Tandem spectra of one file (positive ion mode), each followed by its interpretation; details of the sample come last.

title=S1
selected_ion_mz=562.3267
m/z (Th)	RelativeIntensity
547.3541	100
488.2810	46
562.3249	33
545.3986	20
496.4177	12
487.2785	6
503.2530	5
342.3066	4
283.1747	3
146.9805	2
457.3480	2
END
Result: Best ion formula, uncertain: C26H54KNO7P+. Much of the strong signal is not assigned to this ion. Retention 149 s.

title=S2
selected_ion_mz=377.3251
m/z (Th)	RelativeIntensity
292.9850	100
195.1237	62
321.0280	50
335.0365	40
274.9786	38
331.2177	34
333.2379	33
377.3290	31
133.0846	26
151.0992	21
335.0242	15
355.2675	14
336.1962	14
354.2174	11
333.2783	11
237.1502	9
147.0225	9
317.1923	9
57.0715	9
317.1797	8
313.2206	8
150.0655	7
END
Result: Best ion formula, uncertain: C21H45O5+. A better scan would help confirm this. Retention 141 s.

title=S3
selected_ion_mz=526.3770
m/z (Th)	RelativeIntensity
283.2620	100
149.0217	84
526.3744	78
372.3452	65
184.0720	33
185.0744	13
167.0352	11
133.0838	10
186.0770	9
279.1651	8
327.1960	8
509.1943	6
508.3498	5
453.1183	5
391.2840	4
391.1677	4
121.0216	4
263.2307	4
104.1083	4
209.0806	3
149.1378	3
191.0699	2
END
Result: Best ion formula, uncertain: C26H55NO7P+. The selected precursor is its M+2 isotope peak. Confidence 0.57. Retention 143 s.

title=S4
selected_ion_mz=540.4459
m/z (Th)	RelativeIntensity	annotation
540.4462	100	precursor
327.2014	45	C14H31O8+
133.0853	10
523.4199	7	C28H59O8+
526.3760	5
177.1113	5
89.0602	3
372.3461	2
283.2624	2	C18H35O2+
283.1755	1
239.1484	1
221.1372	1
505.4244	1
END
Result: Likely formula C28H58O8 ([M+NH4]+, ion C28H62NO8+). Confidence 0.86. Retention 143 s.
Possible structures for C28H58O8 [M+NH4]+ (probability): CCCCCCCCCCCCCCOCCOCCOCCOCCOCCOCCOCCO (26%); CCCCCCCCCCCCC(C)OCCOCCOCCOCCOCCOCCOCCO (in silico) (6%); none of these (68%)

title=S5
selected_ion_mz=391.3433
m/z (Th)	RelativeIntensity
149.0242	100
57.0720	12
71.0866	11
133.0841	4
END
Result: Best ion formula, uncertain: C22H47O5+. A better scan would help confirm this. Retention 155 s.

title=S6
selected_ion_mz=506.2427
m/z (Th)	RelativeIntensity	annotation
489.2162	100	C23H39O7P2+
377.0911	90	C15H23O7P2+
433.1532	56	C19H31O7P2+
321.0284	32	C11H15O7P2+
506.2421	19	precursor
151.0960	12	C6H15O4+
333.2992	11
378.3570	8
147.0202	8	C5H8O3P+
350.3258	7
165.0306	5	C5H10O4P+
378.2722	5
437.1513	3
335.1769	2
175.0145	2
END
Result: Likely formula C23H38O7P2 ([M+NH4]+, ion C23H42NO7P2+). Confidence 0.80. Retention 138 s.
Possible structures for C23H38O7P2 [M+NH4]+ (probability): CC(C)(C)c1cc(C(C)(C)C)c(OP2OCC3(CO2)COP(=O)(O)OC3)c(C(C)(C)C)c1 (in silico) (18%); none of these (82%)

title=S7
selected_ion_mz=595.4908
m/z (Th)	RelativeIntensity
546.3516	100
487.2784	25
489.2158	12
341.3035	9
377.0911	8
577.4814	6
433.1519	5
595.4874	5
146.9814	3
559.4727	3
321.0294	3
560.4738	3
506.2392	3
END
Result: Best ion formula, uncertain: C36H67O6+. This ion alone may not settle the call. Much of the strong signal is not assigned to this ion. Retention 139 s.

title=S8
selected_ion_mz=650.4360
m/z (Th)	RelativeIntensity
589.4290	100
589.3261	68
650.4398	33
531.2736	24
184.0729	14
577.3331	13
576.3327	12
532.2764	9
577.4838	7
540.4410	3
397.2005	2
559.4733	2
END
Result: Best ion formula, uncertain: C33H65NO9P+. Retention 145 s.

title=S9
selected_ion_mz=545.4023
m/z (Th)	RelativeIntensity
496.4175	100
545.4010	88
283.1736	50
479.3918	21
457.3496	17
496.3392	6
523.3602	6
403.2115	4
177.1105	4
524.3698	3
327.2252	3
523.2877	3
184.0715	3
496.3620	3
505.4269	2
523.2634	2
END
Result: Best ion formula, uncertain: C28H58NaO8+. This ion alone may not settle the call. Retention 149 s.

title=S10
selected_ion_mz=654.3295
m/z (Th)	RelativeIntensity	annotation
637.3026	100	C33H51O8P2+
581.2411	62	C29H43O8P2+
654.3301	28	precursor
525.1794	16	C25H35O8P2+
393.0859	4
337.0235	3
469.1163	2
END
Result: [M+NH4]+ of C33H50O8P2; best candidate, uncertain: CC(C)(C)c1ccc(OP2(=O)OCC3(CO2)COP(=O)(Oc2ccc(C(C)(C)C)cc2C(C)(C)C)OC3)c(C(C)(C)C)c1. Confidence 0.63. Retention 155 s.
Possible structures for C33H50O8P2 [M+NH4]+ (probability): CC(C)(C)c1ccc(OP2(=O)OCC3(CO2)COP(=O)(Oc2ccc(C(C)(C)C)cc2C(C)(C)C)OC3)c(C(C)(C)C)c1 (63%); none of these (37%)

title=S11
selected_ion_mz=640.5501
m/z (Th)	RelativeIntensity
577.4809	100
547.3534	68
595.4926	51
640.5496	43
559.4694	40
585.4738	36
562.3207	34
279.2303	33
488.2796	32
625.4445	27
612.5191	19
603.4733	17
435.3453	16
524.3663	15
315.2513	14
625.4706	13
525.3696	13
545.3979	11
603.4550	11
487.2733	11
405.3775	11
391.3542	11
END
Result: Best ion formula, uncertain: C38H74NO6+. Retention 150 s.

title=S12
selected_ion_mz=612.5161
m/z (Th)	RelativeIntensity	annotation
577.4810	100	C36H65O5+
595.4905	69	C36H67O6+
559.4708	49	C36H63O4+
546.3523	43
612.5153	22	precursor
435.3459	19
391.3561	15	C26H47O2+
279.2310	14	C18H31O2+
595.4318	12
487.2780	12
405.3712	12	C27H49O2+
375.3634	5	C26H47O+
315.2526	5	C18H35O4+
541.4569	5	C36H61O3+
489.2123	4
421.3680	4
297.2424	4
552.4341	3
403.3535	3
341.3018	3
560.4758	3
203.1277	3
END
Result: Likely formula C36H66O6 ([M+NH4]+, ion C36H70NO6+). Confidence 0.84. Retention 139 s.

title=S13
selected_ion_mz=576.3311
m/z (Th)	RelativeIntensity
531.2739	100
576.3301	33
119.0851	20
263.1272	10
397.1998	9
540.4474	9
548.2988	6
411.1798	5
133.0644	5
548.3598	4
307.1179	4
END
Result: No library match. Candidate ion formulas, none certain: C35H46NO6+, score 0.31; C28H51NO9P+, score 0.11. Losses from the precursor: C2H7N to 531.2739. Fragments with one fitting formula: 119.0851 C9H11+. Retention 144 s.

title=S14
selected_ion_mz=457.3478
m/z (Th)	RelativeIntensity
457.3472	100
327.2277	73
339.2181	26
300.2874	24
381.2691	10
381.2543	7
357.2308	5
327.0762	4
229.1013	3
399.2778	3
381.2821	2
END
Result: Best ion formula, uncertain: C24H50NaO6+. A better scan would help confirm this. Retention 148 s.

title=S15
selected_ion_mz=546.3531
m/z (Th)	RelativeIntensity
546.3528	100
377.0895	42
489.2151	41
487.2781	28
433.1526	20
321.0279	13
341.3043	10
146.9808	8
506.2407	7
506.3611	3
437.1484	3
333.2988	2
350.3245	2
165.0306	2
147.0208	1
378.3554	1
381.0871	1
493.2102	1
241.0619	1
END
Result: The ion is C26H54NNaO7P+. Retention 139 s.

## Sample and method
Organism or sample type: Homo sapiens
Material: plasma
Study: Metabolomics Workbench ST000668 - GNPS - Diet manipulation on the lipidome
